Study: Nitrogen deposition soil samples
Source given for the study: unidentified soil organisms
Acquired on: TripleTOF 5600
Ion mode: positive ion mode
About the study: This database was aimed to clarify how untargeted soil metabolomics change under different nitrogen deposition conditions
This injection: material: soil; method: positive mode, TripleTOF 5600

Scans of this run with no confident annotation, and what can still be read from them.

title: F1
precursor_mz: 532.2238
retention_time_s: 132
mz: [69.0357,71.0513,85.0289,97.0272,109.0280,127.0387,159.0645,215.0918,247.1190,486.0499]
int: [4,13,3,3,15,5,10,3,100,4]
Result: Formula candidates: C20H38NO15+ (77% of fragment height).

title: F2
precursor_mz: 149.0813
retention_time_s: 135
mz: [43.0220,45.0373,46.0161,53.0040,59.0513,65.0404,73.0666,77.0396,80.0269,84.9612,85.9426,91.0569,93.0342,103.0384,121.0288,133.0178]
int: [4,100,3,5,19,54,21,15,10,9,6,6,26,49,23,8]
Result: Ion formula probably C6H13O4+. Some main peaks are unassigned, so the spectrum may be mixed.

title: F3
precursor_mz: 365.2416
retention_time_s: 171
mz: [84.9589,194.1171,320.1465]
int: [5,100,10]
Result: Ion formula probably C18H34N2NaO4+. This ion alone may not settle the call.

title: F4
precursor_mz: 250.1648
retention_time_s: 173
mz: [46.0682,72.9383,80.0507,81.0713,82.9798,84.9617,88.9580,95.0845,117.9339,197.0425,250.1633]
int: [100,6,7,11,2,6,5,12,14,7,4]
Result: Small ions: 81.0713 C6H9+, 80.0507 C5H6N+.

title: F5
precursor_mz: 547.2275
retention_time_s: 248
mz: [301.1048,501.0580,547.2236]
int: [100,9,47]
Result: Ion formula probably C30H36NaO8+. This ion alone may not settle the call.
Peak assignments: 301.1048 = C15H18NaO5+

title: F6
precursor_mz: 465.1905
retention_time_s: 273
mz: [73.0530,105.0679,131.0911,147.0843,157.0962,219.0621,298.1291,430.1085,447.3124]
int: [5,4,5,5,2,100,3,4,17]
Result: Likely formula C25H30O7 ([M+Na]+, ion C25H30NaO7+). This ion alone may not settle the call.
Peak assignments: 219.0621 = C10H12NaO4+

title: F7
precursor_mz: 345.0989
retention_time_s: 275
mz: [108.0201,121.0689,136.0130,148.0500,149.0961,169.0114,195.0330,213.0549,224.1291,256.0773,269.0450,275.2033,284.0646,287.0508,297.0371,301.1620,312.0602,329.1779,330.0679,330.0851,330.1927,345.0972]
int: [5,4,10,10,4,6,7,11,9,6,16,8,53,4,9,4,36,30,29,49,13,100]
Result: Likely formula C18H16O7 ([M+H]+, ion C18H17O7+).

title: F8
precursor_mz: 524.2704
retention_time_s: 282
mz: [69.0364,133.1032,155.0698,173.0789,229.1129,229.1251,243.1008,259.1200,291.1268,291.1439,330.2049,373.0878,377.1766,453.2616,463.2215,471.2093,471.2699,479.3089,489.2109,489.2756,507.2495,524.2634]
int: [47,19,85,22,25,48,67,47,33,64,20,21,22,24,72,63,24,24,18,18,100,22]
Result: Unassigned.

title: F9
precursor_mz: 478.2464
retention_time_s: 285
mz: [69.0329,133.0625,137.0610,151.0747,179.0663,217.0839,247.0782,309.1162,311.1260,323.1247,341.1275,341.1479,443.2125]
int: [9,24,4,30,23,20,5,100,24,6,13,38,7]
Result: Composition C25H36NO8+; not identified further. A better scan would help confirm this.

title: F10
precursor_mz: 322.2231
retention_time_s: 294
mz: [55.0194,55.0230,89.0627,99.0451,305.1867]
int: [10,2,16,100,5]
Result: Ion formula probably C15H32NO6+. This ion alone may not settle the call.
Peak assignments: 55.0194 = C3H3O+; 99.0451 = C5H7O2+

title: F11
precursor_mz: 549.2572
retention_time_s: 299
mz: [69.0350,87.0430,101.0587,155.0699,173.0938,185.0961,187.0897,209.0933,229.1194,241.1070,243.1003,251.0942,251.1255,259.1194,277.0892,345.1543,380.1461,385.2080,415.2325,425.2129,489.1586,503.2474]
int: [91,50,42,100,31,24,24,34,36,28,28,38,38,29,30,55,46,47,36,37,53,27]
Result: Small ions: 87.0430 C4H7O2+, 69.0350 C4H5O+.

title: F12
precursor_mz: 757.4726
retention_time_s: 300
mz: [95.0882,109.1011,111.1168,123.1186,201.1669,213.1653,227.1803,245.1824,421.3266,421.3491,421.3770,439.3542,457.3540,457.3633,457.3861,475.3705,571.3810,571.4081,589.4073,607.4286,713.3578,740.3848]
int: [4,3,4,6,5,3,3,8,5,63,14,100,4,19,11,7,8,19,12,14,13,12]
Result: Ion formula probably C40H69O13+.
Peak assignments: 439.3542 = C30H47O2+; 457.3861 = C27H53O5+; 571.3810 = C31H55O9+; 571.4081 = C28H59O11+; 589.4073 = C35H57O7+
Structure candidates for C40H68O13 [M+H]+, most likely first: CC(CCC(O)C(C)(C)O)C1C(O)CC2(C)C3CC(O)C4C(C)(C)C(OC5OCC(O)C(O)C5OC5OCC(O)C(O)C5O)CCC45CC35CCC12C, p=20%; CC(CCC(O)C(C)(C)OC1OCC(O)C(O)C1O)C1C(O)CC2(C)C3C(O)CC4C(C)(C)C(OC5OCC(O)C(O)C5O)CCC45CC35CCC12C, p=15%; CC(CCC(O)C(C)(C)O)C1C(O)CC2(C)C3CC(OC4OCC(O)C(O)C4O)C4C(C)(C)C(OC5OCC(O)C(O)C5O)CCC45CC35CCC12C, p=6%; CC(CCC(O)C(C)(C)O)C1C(O)CC2(C)C3CCC4C(C)(CO)C(OC5OCC(O)C(O)C5OC5OCC(O)C(O)C5O)CCC45CC35CCC12C, p=4%; not listed, p=55%

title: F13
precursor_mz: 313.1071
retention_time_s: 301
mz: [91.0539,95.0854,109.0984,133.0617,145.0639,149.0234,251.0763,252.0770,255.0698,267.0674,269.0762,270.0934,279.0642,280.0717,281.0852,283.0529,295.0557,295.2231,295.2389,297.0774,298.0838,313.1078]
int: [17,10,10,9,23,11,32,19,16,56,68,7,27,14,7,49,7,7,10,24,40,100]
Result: Likely formula C18H16O5 ([M+H]+, ion C18H17O5+). Class: Flavonoids.
Peak assignments: 91.0539 = C7H7+; 95.0854 = C7H11+; 145.0639 = C10H9O+; 149.0234 = C8H5O3+; 267.0674 = C16H11O4+ (loss of C2H6O); 279.0642 = C17H11O4+ (loss of CH6O); 297.0774 = C17H13O5+ (loss of CH4); 313.1078 = precursor
Structure candidates for C18H16O5 [M+H]+, most likely first: COc1cc(-c2cc(=O)c3ccccc3o2)cc(OC)c1OC, p=25%; 7,3',4'-Trimethoxyisoflavone, COc1ccc2c(=O)c(-c3ccc(OC)c(OC)c3)coc2c1, p=9%; not listed, p=66%

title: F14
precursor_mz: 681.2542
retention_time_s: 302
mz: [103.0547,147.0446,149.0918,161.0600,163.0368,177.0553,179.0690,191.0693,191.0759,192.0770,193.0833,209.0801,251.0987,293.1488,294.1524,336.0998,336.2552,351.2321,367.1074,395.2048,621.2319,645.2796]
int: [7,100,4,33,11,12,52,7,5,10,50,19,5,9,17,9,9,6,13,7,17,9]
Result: Neutral losses: C2H4O2 to 621.2319. Small ions: 103.0547 C8H7+.

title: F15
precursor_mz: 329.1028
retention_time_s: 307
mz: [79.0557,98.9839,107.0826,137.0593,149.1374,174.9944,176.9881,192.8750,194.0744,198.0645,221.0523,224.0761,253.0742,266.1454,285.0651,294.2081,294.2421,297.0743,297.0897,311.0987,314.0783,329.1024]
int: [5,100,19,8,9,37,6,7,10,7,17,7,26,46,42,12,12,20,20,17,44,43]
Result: Small ions: 79.0557 C6H7+.

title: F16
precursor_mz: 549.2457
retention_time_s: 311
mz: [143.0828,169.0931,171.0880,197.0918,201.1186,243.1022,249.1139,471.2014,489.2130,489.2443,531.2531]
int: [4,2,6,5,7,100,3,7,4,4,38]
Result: Ion formula probably C32H37O8+. A better scan would help confirm this.
Peak assignments: 243.1022 = C15H15O3+; 471.2014 = C26H31O8+ (loss of C6H6)
Structure candidates for C32H36O8 [M+H]+, most likely first: C=C1C(=O)OC2C1CCC(C)(O)C13C=CC(C)(C21)C1(C3)C(=O)OC2C3C(C)=CC(=O)C3=C(C)CC(OC(C)=O)C21, p=29%; not listed, p=71%

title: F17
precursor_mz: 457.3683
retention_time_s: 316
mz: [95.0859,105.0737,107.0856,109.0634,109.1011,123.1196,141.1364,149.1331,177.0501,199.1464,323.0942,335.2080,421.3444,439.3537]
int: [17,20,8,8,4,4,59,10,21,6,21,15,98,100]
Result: Composition C30H49O3+; not identified further.

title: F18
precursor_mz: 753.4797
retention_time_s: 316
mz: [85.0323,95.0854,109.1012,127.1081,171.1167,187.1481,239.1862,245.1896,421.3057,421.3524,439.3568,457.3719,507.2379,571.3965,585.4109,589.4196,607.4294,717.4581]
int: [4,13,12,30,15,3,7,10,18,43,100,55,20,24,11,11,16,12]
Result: Ion formula probably C41H69O12+.
Peak assignments: 95.0854 = C7H11+; 109.1012 = C8H13+; 171.1167 = C13H15+; 245.1896 = C17H25O+; 421.3524 = C23H49O6+; 439.3568 = C30H47O2+; 457.3719 = C30H49O3+; 571.3965 = C35H55O6+; 585.4109 = C36H57O6+; 717.4581 = C41H65O10+ (loss of 2 H2O)

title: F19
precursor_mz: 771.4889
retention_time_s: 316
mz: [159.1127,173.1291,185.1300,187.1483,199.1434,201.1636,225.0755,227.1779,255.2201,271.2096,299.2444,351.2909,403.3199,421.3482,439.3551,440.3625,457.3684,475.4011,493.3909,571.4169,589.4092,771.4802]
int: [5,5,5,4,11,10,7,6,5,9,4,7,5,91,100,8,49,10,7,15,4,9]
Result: Likely formula C41H70O13 ([M+H]+, ion C41H71O13+).
Peak assignments: 187.1483 = C14H19+; 201.1636 = C15H21+; 225.0755 = C11H13O5+; 227.1779 = C17H23+; 351.2909 = C22H39O3+; 403.3199 = C26H43O3+; 421.3482 = C30H45O+; 439.3551 = C30H47O2+; 457.3684 = C30H49O3+; 475.4011 = C27H55O6+; 493.3909 = C30H53O5+; 571.4169 = C32H59O8+

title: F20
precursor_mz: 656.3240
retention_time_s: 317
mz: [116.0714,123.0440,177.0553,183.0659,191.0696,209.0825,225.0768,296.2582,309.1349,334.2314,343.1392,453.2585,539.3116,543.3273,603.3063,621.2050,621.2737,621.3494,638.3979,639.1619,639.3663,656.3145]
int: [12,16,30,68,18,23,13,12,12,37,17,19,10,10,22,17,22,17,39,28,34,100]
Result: Small ions: 116.0714 C5H10NO2+.

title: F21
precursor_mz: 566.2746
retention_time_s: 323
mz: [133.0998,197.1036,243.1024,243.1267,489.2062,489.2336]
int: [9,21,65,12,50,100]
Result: Ion formula probably C32H40NO8+. This ion alone may not settle the call.
Peak assignments: 197.1036 = C7H17O6+; 243.1024 = C15H15O3+

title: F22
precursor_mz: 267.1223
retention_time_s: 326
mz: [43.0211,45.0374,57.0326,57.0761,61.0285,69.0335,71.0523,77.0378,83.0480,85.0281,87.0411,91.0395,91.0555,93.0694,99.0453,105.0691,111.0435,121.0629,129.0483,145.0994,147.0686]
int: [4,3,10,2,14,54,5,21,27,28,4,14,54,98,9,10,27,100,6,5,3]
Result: Composition C14H19O5+; not identified further.
Peak assignments: 57.0326 = C3H5O+; 61.0285 = C2H5O2+; 69.0335 = C4H5O+; 77.0378 = C6H5+; 83.0480 = C5H7O+; 85.0281 = C4H5O2+; 91.0395 = C3H7O3+; 91.0555 = C7H7+; 93.0694 = C7H9+; 99.0453 = C5H7O2+; 105.0691 = C8H9+; 111.0435 = C6H7O2+
Structure candidates for C14H20O6 [M+H-H2O]+, most likely first: Cc1ccc(C2OC(CO)C(O)C(C(O)CO)O2)cc1, p=6%; Cc1ccc(C2OCC(O)C(C(O)C(O)CO)O2)cc1, p=6%; not listed, p=88%
